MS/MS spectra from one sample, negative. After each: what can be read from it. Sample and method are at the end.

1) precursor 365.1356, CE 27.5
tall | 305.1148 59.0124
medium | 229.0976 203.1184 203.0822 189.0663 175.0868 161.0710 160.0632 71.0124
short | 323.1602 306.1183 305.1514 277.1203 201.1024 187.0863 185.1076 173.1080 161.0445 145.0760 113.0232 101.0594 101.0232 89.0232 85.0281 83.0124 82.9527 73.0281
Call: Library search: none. No formula scored well. Neutral losses: C2H4O2 to 305.1148, C6H10O5 to 203.0822. Low-mass fragments fit 160.0632 C7H6N5-.

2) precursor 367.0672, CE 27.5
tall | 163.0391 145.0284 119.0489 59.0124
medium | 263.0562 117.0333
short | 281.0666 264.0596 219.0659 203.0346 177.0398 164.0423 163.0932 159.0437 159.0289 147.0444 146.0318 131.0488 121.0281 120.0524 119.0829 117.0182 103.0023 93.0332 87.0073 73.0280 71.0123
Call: Ion C16H15O10-, likely [M-H]- of C16H16O10; structure open.

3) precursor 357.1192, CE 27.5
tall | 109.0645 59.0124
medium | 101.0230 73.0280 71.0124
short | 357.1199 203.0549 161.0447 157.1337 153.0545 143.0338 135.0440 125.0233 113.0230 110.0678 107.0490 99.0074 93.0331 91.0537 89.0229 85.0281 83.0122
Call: Ion formula probably C16H21O9-.

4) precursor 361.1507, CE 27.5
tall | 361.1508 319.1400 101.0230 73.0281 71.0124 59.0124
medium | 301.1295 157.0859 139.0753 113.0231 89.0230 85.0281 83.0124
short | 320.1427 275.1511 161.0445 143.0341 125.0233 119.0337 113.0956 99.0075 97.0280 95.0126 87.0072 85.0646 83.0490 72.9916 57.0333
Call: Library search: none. No formula scored well. Neutral losses: C2H2O to 319.1400, C2H4O2 to 301.1295.

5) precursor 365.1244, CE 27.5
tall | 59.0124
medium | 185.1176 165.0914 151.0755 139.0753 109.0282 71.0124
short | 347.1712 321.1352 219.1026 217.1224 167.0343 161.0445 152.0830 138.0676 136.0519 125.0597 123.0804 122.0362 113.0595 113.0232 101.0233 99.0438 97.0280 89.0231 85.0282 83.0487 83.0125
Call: Ion formula probably C18H21O8-.

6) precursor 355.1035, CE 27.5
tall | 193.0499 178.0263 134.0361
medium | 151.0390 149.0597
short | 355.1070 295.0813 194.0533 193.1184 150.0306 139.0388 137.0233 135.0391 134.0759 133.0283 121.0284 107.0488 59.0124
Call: Ion formula probably C16H19O9-. This spectrum alone may not be enough to confirm it.

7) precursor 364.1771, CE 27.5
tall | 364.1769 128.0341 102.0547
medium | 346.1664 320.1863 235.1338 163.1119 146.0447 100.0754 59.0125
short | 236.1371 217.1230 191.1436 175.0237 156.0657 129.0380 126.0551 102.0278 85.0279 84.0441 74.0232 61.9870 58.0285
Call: Ion formula C19H26NO6-; adduct and structure open.

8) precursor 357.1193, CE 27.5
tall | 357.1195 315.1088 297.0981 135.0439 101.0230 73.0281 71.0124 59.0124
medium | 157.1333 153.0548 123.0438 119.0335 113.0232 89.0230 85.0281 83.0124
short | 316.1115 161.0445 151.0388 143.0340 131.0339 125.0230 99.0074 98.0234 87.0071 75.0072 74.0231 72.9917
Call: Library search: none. No formula scored well. Neutral losses: C2H2O to 315.1088, C2H4O2 to 297.0981.

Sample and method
Source given for the study: Physcomitrium patens
Instrument: Q Exactive
Project: Reference metabolome of Physcomitrium patens, several tissues, redundant spectra removed
